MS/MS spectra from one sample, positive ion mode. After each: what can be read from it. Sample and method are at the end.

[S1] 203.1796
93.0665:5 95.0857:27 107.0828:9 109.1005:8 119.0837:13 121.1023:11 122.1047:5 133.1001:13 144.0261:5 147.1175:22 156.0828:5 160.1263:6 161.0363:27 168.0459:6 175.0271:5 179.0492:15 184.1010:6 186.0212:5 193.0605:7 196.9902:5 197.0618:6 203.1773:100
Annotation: Mass differences fit C4H8 to 147.1175. Low-mass fragments fit 147.1175 C11H15+, 121.1023 C9H13+, 95.0857 C7H11+. Retention time: 5.7 min.

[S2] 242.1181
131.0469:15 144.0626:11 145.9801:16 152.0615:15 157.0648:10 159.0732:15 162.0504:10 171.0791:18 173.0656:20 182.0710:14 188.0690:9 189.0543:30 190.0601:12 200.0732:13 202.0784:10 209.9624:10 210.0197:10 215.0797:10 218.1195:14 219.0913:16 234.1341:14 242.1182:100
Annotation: Ion formula probably C15H16NO2+. Retention time: 5.6 min.

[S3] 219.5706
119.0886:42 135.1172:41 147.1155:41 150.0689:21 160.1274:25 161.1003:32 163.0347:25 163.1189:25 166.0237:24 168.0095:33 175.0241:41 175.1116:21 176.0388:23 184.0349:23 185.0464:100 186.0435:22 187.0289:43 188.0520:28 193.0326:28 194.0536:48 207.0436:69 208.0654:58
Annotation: Not annotated. Retention time: 6.1 min.

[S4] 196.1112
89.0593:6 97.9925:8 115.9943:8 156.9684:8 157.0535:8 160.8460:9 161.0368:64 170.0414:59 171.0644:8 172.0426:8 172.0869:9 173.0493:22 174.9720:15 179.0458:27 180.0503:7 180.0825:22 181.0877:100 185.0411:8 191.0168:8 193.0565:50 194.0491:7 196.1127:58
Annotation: Ion formula probably C14H14N+. Some main peaks are unassigned, so the spectrum may be mixed. Retention time: 5.8 min.

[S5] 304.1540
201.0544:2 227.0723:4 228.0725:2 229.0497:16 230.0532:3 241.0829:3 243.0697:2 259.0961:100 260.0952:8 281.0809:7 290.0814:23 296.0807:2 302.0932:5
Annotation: Ion formula probably C17H22NO4+. Retention time: 5.8 min.
Assigned peaks: 227.0723 C14H11O3+ | 259.0961 C15H15O4+

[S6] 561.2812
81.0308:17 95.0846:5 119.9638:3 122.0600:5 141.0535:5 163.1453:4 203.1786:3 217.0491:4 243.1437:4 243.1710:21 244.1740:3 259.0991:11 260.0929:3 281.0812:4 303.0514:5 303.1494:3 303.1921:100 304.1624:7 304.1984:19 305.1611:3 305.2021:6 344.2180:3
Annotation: Ion formula probably C32H42NaO7+. Retention time: 6.2 min.
Assigned peaks: 81.0308 C3H6NaO+ | 243.1710 C15H24NaO+ | 259.0991 C15H15O4+ | 303.0514 C15H11O7+ | 303.1921 C17H28NaO3+

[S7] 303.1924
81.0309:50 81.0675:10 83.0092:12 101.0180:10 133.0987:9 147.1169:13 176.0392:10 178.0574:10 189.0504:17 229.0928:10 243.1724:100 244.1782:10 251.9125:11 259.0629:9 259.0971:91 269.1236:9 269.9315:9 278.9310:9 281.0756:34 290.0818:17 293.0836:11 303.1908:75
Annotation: Ion formula probably C17H28NaO3+. This scan alone may not settle the call. Retention time: 6.2 min.

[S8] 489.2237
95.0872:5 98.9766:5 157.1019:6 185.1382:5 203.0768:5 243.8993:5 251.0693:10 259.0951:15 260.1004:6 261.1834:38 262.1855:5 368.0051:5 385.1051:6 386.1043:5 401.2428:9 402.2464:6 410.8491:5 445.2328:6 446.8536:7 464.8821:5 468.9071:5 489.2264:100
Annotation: The ion is C28H34NaO6+. This scan alone may not settle the call. Retention time: 5.7 min.

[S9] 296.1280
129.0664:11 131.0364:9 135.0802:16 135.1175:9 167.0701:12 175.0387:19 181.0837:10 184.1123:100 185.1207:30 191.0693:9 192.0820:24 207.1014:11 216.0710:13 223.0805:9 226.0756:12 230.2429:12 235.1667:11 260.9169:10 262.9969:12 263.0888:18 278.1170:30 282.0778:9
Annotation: Ion formula probably C18H18NO3+. Retention time: 5.7 min.
Assigned peaks: 135.0802 C9H11O+ | 167.0701 C9H11O3+ | 175.0387 C10H7O3+ | 184.1123 C13H14N+ | 191.0693 C11H11O3+ | 192.0820 C14H10N+ | 207.1014 C12H15O3+ | 278.1170 C18H16NO2+

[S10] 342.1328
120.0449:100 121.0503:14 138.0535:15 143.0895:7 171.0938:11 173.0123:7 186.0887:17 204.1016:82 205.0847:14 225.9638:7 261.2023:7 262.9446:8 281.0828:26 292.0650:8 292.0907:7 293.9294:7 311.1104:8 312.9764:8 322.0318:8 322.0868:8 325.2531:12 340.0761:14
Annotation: Ion formula probably C19H20NO5+. Retention time: 6.2 min.
Assigned peaks: 120.0449 C7H6NO+ | 204.1016 C12H14NO2+ | 205.0847 C12H13O3+ | 281.0828 C17H13O4+

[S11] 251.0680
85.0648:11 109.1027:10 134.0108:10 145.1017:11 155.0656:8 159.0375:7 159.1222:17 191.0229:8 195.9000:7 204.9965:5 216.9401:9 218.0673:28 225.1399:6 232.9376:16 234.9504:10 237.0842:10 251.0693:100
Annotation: The ion is C14H12NaO3+. This ion alone may not settle the call. Retention time: 6.0 min.

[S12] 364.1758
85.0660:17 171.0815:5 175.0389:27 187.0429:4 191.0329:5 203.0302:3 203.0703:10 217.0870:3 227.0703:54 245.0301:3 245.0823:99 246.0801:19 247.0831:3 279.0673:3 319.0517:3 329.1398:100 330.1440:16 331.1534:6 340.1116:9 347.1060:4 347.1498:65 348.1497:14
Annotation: [M+NH4]+ of C19H22O6; a weak lead is CC(C)CC(=O)OC1C(O)c2c(ccc3ccc(=O)oc23)OC1(C)C or something close to it. Class: Coumarins and derivatives. Retention time: 5.9 min.
Assigned peaks: 85.0660 C5H9O+ | 171.0815 C12H11O+ | 175.0389 C10H7O3+ | 191.0329 C10H7O4+ | 203.0703 C12H11O3+ | 245.0823 C14H13O4+ | 329.1398 C19H21O5+ | 347.1498 C19H23O6+
Possible structures for C19H22O6 [M+NH4]+ (probability): CC(C)CC(=O)OC1C(O)c2c(ccc3ccc(=O)oc23)OC1(C)C: 0.34 | CC(C)CC(=O)OC1c2c(ccc3ccc(=O)oc23)OC(C)(C)C1O: 0.08 | CCC(C)C(=O)OC1C(O)c2c(ccc3ccc(=O)oc23)OC1(C)C: 0.06 | CCC(C)C(=O)OC1c2c(ccc3ccc(=O)oc23)OC(C)(C)C1O: 0.03 | something else: 0.49

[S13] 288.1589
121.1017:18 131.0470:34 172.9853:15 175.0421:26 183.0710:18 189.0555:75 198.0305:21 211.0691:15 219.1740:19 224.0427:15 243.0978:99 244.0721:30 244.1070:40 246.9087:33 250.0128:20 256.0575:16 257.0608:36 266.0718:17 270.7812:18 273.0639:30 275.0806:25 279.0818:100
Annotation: The ion is C17H22NO3+. This scan alone may not settle the call. Some main peaks are unassigned, so the spectrum may be mixed. Retention time: 6.1 min.

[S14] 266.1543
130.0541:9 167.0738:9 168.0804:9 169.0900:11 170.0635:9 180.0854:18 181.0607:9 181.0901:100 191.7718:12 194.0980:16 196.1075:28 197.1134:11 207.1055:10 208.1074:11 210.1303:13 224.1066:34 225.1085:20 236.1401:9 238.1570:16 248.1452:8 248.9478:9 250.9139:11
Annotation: Mass differences fit C3H6 to 224.1066. Tentative formulas, best first: C18H20NO+ (46% of fragment height). The first would be C18H19NO as [M+H]+. Under C18H20NO+: assigned ions: 248.1452 C18H18N+, 238.1570 C17H20N+, 224.1066 C15H14NO+, 194.0980 C14H12N+, 168.0804 C12H10N+. Retention time: 5.8 min.

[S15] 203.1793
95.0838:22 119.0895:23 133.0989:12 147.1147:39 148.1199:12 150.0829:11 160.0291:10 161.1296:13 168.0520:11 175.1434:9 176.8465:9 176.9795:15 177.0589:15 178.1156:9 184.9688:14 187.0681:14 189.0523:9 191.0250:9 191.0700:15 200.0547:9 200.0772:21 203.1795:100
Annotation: Ion formula probably C15H23+. Some main peaks are unassigned, so the spectrum may be mixed. Retention time: 6.2 min.

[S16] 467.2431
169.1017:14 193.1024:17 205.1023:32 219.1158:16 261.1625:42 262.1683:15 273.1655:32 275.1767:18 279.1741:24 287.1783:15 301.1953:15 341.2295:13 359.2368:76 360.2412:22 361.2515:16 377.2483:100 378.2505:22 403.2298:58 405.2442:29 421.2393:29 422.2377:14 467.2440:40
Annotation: Ion formula probably C28H35O6+. Retention time: 5.6 min.
Assigned peaks: 169.1017 C13H13+ | 193.1024 C15H13+ | 205.1023 C16H13+ | 219.1158 C17H15+ | 261.1625 C20H21+ | 273.1655 C21H21+ | 279.1741 C20H23O+ | 287.1783 C22H23+ | 301.1953 C23H25+ | 359.2368 C26H31O+ | 361.2515 C26H33O+ | 377.2483 C26H33O2+ | 403.2298 C27H31O3+ | 405.2442 C27H33O3+ | 421.2393 C27H33O4+ | 467.2440 C28H35O6+ precursor

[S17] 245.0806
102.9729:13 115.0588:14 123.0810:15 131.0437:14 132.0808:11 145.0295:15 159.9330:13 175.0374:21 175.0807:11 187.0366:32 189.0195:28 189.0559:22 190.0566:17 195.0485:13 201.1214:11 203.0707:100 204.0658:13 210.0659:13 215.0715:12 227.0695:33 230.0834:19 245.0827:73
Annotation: The ion is C14H13O4+. Possibly formed in the source. Retention time: 5.9 min.

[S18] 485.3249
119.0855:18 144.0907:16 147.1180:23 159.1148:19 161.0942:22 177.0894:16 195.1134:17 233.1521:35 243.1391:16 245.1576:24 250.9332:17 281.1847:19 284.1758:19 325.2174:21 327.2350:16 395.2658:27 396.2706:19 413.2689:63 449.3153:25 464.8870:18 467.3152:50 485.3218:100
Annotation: Ion formula probably C30H45O5+. Retention time: 5.6 min.

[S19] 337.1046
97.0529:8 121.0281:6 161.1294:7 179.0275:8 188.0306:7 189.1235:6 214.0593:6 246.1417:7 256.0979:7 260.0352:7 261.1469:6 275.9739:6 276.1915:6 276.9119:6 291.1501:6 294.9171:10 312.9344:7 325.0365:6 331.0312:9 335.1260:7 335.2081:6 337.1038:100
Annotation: The ion is C18H18NaO5+. This ion alone may not settle the call. Retention time: 5.7 min.

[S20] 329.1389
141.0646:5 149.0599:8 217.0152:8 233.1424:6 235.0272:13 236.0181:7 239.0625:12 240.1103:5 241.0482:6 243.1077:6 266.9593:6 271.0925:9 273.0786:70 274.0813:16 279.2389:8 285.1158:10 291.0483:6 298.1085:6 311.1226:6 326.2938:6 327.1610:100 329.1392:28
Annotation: Ion formula probably C19H21O5+. This scan alone may not settle the call. Some main peaks are unassigned, so the spectrum may be mixed. Retention time: 5.6 min.

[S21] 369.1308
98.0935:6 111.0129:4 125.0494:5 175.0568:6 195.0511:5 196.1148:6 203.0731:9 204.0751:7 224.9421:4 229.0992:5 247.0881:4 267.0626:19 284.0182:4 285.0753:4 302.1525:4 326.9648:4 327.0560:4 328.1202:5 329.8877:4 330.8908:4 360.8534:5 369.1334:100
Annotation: Ion formula probably C19H22NaO6+. Retention time: 5.8 min.

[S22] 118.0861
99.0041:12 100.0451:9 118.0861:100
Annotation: Ion formula probably C5H12NO2+. Retention time: 6.2 min.

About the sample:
Source: Citrus sinensis
Instrument: maXis 4G
Preparation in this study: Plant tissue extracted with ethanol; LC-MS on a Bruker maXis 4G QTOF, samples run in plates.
Sample: hlb disease rating: 3; material: Leaf; strain: Valencia; genotype: rootstock: Swingle
Project: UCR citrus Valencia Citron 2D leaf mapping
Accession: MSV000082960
